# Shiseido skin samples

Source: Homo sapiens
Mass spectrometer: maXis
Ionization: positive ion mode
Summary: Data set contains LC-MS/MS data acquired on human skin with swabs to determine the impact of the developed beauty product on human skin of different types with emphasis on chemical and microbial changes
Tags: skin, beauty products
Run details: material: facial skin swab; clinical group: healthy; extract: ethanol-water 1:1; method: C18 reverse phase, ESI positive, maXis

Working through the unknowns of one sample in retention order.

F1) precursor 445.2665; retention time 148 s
445.2657:100[precursor] 133.0868:33[C6H13O3+] 189.1120:18[C9H17O4+] 145.0859:16[C7H13O3+] 409.1755:15 177.1121:13[C8H17O4+] 195.1220:8[C8H19O5+] 89.0600:7[C4H9O2+] 251.1490:6[C11H23O6+ loss of C8H18O5] 239.1509:6[C10H23O6+] 357.2112:5[C15H33O9+ loss of C4H8O2] 371.2291:5[C16H35O9+ loss of C3H6O2] 295.1746:4[C13H27O7+ loss of C6H14O4] 410.1766:4 233.1404:4[C11H21O5+] 134.0904:3 101.0603:3[C5H9O2+] 339.2026:3[C15H31O8+ loss of C4H10O3] 207.1246:3[C9H19O5+] 401.2336:3 277.1001:3 151.0952:3[C6H15O4+] 233.0699:2 283.1759:2[C12H27O7+ loss of C7H14O4] 146.0899:2 215.1278:2[C11H19O4+] 190.1133:2 221.1386:2[C10H21O5+]
Annotation: Tentative composition C19H41O11+. A better scan would help confirm this. Estimated probability 0.77.
Ranked candidates for C19H40O11 [M+H]+: OCCOCCOCCOCCOCCOCCOCCOCCOCCOCO, p=28% | COC(O)COCCOCCOCCOCCOCCOCCOCCOCCO, p=5% | OCCOCCOCCOCC(COCCOCCOCCO)OCCOCCO, p=4% | none of these, p=63%

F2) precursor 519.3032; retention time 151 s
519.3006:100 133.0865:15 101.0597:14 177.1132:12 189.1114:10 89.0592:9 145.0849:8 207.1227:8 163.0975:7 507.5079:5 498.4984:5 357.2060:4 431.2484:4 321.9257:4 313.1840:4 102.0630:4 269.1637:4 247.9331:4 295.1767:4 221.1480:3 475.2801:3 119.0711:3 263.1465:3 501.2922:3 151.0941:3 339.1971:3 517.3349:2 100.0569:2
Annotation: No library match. Formula candidates: C28H43N2O7+ 0.23. Mass differences fit H2O to 501.2922. Low-mass fragments fit 89.0592 C4H9O2+. Possible markers: 89.0592 (polyethylene glycol unit).

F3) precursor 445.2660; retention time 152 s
445.2664:100[precursor] 133.0853:34[C6H13O3+] 177.1117:25[C8H17O4+] 265.1444:21 283.1825:9 189.1114:9[C9H17O4+] 219.1169:6[C17H15+] 101.0610:6[C5H9O2+] 217.1256:6 266.1546:5 195.1181:5[C15H15+] 288.1265:5 159.1195:5 178.1263:4 145.0852:4[C7H13O3+] 383.2318:4[C17H35O9+ loss of C2H6O2] 307.1584:4 247.1299:4 248.1430:4 368.1812:4 111.0404:3 89.0608:3[C4H9O2+] 325.0809:3 313.1881:3[C13H29O8+ loss of C6H12O3] 151.0961:3[C6H15O4+] 323.1082:3 368.1226:3 240.1551:3
Annotation: Ion C19H41O11+, likely [M+H]+ of C19H40O11; structure open. A better scan would help confirm this. Estimated probability 0.87.

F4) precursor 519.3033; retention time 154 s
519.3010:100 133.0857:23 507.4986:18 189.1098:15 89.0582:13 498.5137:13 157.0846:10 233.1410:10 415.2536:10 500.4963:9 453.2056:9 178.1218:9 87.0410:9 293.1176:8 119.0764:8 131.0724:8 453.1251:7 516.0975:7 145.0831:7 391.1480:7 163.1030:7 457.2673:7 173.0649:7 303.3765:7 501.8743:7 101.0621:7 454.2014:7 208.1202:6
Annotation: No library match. No confident formula. Low-mass fragments fit 89.0582 C4H9O2+. Possible markers: 89.0582 (polyethylene glycol unit).

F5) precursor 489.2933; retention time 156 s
489.2910:100[precursor] 133.0867:37[C6H13O3+] 177.1110:15[C8H17O4+] 145.0863:11[C7H13O3+] 487.2472:9 233.1402:8[C11H21O5+] 189.1122:7[C9H17O4+] 445.2663:7[C19H41O11+ loss of C2H4O] 415.2556:6[C18H39O10+ loss of C3H6O2] 195.1214:5[C8H19O5+] 87.0421:5 89.0604:5[C4H9O2+] 276.1529:4 101.0626:4 216.1304:3 239.1542:3 277.1659:3 283.1795:3 468.4791:3 424.1943:3 357.2186:3 146.0909:3 251.1492:3[C11H23O6+] 91.0753:3[C4H11O2+] 427.2122:3 134.0887:2 473.2530:2 328.1953:2
Annotation: Ion C21H45O12+, likely [M+H]+ of C21H44O12; structure open. A better scan would help confirm this. Estimated probability 0.86.

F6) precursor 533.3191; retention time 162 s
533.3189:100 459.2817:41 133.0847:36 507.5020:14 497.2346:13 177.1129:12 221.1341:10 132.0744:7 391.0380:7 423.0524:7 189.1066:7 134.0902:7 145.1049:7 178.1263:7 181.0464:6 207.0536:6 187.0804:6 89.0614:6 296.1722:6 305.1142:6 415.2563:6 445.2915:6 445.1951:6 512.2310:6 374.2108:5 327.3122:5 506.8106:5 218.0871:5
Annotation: Tentative composition C23H49O13+. A better scan would help confirm this.

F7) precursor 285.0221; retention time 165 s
285.0218:100[precursor] 156.0118:56[C6H6NO2S+ loss of C4H4ClN3] 108.0436:21[C6H6NO+ loss of C4H4ClN3OS] 86.1078:4 239.1561:4 158.0152:4 157.0162:4 181.0427:4[C8H9N2OS+ loss of C2HClN2O] 267.0727:3 203.0584:3[C9H7N4O2+ loss of CH3ClS] 205.1414:3 267.0077:3[C10H8ClN4OS+ loss of H2O] 265.1329:3 130.0234:2 156.0943:2 156.0491:2[C7H10NOS+ loss of C3ClN3O] 167.0644:2 268.2707:2 219.0505:2 110.0626:2 147.0616:2 93.0497:2 227.1088:2 85.1018:2 241.0750:2 92.0548:2 267.2638:2 256.0447:1
Annotation: [M+H]+ of C10H9ClN4O2S; best candidate, uncertain: Sulfaclozine, Nc1ccc(S(=O)(=O)Nc2cncc(Cl)n2)cc1. Likely class: Benzene and substituted derivatives. Estimated probability 0.58.
Ranked candidates for C10H9ClN4O2S [M+H]+: Sulfaclozine, Nc1ccc(S(=O)(=O)Nc2cncc(Cl)n2)cc1, p=58% | Sulfachloropyridazine, Nc1ccc(S(=O)(=O)Nc2ccc(Cl)nn2)cc1, p=34% | none of these, p=8%

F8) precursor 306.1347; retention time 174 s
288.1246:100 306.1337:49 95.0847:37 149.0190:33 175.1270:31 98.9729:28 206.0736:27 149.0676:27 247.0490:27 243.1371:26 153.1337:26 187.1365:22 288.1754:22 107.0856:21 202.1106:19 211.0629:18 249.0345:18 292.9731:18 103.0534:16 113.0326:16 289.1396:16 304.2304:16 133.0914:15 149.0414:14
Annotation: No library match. No confident formula. Mass differences fit H2O to 288.1246, C8H13NO5 to 103.0534.

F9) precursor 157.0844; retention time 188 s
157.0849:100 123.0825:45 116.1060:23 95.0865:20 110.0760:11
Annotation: Tentative composition C8H13O3+. A better scan would help confirm this.

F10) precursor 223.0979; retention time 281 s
177.0558:100[C10H9O3+ loss of C2H6O] 149.0230:51[C8H5O3+ loss of C4H10O] 178.0620:11 167.0339:7[C8H7O4+ loss of C4H8] 81.0744:5 159.9668:4 148.9622:4 139.9595:4 168.0377:3 151.0308:3 116.0012:2
Annotation: Likely Diethyl phthalate, CCOC(=O)c1ccccc1C(=O)OCC (C12H14O4, [M+H]+). A better scan would help confirm this. Estimated probability 0.81.
Ranked candidates for C12H14O4 [M+H]+: Diethyl phthalate, CCOC(=O)c1ccccc1C(=O)OCC, p=81% | none of these, p=19%

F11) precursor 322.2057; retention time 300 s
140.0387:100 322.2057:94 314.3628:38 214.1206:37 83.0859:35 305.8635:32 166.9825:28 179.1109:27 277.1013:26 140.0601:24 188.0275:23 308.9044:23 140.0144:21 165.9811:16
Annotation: Tentative composition C15H32NO4S+. A better scan would help confirm this.

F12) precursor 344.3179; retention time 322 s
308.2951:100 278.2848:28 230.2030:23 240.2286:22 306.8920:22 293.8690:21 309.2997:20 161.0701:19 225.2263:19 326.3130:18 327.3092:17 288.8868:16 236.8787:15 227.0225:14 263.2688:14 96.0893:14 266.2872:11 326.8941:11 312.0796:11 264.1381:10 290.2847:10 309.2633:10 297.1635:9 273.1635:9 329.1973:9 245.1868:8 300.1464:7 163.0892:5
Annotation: A weak lead: Cer 20:0;O2, C20H41NO3, [M+H]+.

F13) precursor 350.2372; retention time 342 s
140.0388:100[C3H10NO3S+] 350.2372:62[precursor] 340.2089:8 331.2459:7 218.9601:7 142.0365:6 182.0890:6 230.9204:6 249.1065:6 148.0845:6 262.9166:6 105.0702:5[C8H9+] 235.1736:5[C12H27O2S+ loss of C5H9NO2] 320.8888:5 261.0464:5 319.9938:5 227.1954:5 290.9086:4 141.0391:4 330.8910:4 285.1846:4 245.9280:3 313.2011:2
Annotation: Tentatively 2-[methyl(tetradecanoyl)amino]ethanesulfonic acid, CCCCCCCCCCCCCC(=O)N(C)CCS(=O)(=O)O or a related isomer (C17H35NO4S, [M+H]+). Likely class: Fatty Acyls. A better scan would help confirm this. Estimated probability 0.66.
Ranked candidates for C17H35NO4S [M+H]+: 2-[methyl(tetradecanoyl)amino]ethanesulfonic acid, CCCCCCCCCCCCCC(=O)N(C)CCS(=O)(=O)O, p=66% | none of these, p=34%

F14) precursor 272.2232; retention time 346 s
90.0547:100[C3H8NO2+ loss of C12H22O] 272.2244:69[precursor] 76.0394:51[C2H6NO2+ loss of C13H24O] 230.9307:18 253.0036:18 197.1900:17[C13H25O+ loss of C2H5NO2] 255.1292:16 261.9328:15 253.2077:15 240.9422:11 221.0740:9 129.0923:5[C7H13O2+ loss of C8H17NO] 251.9094:4 136.0112:4 242.9735:2
Annotation: Ion C15H30NO3+, likely [M+H]+ of C15H29NO3; structure open. Likely class: Carboxylic acids and derivatives. Estimated probability 0.76.
Ranked candidates for C15H29NO3 [M+H]+: N-Dodecanoyl-N-methylglycine, CCCCCCCCCCCC(=O)N(C)CC(=O)O, p=21% | none of these, p=79%

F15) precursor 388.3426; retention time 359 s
388.3435:100[precursor] 283.2630:31[C18H35O2+ loss of C4H11NO2] 132.1026:21[C6H14NO2+] 232.1228:5 360.3726:5 368.8812:4 280.9128:4 375.1189:4 284.2735:4 149.0184:4 207.0567:3 305.1311:3 352.8712:3 222.0683:3 278.0122:3 298.8366:3 371.2225:3 277.0959:2 257.1826:2 369.0060:2 355.3007:1 133.0793:1 310.1044:1
Annotation: Tentative composition C22H46NO4+. A better scan would help confirm this. Estimated probability 0.81.

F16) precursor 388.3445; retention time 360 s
388.3419:100[precursor] 283.2622:45[C18H35O2+ loss of C4H11NO2] 132.1024:45[C6H14NO2+] 284.2657:10 308.8475:8 342.3573:7 152.0733:7 282.1678:6 313.2040:6 369.9949:5 309.8889:5 340.9143:5 248.9064:5 144.0632:4 249.9340:3 333.1405:3 171.1361:3[C10H19O2+] 350.8750:3 352.8772:3 378.0144:3 284.9275:3 342.2380:3 372.2824:3 353.9447:3 369.1459:3 385.1458:2 88.0757:2 132.9348:1
Annotation: Tentative composition C22H46NO4+. A better scan would help confirm this. Estimated probability 0.77.

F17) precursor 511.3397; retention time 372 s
511.3402:100[precursor] 493.3252:49[C30H46NaO4+ loss of H2O] 309.2750:16[C18H38NaO2+] 133.0869:13 305.2200:12 494.3394:11 508.3152:10 498.4879:10 508.4606:7 89.0610:7 507.4932:6 194.1115:6 102.0980:5 177.1081:5 395.8024:5 395.4775:5 404.4858:5 180.1679:5 353.2184:4 337.2325:4[C18H34NaO4+ loss of C12H14O] 227.1955:4 234.1556:4 499.0065:4 285.2112:4 477.8758:4 310.2971:4 235.1510:4[C18H19+] 305.1562:4
Annotation: Tentative composition C30H48NaO5+. Estimated probability 0.57.

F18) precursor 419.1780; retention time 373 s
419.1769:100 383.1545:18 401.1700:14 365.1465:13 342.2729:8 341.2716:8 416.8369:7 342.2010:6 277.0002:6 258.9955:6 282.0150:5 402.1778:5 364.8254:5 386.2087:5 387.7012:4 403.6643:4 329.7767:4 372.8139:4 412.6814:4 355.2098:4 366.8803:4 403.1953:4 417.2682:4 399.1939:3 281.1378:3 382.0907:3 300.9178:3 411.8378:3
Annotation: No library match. Formula candidates: C26H28O3P+ 0.19. Mass differences fit H2O to 401.1700, 2 H2O to 383.1545, 3 H2O to 365.1465.

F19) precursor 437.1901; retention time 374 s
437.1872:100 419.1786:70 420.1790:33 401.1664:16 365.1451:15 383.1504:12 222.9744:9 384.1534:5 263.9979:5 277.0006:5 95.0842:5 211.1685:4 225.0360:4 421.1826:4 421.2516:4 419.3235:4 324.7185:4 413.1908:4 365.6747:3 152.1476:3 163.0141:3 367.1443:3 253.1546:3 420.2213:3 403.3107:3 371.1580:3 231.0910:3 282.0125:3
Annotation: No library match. No confident formula. Mass differences fit H2O to 419.1786, 2 H2O to 401.1664.
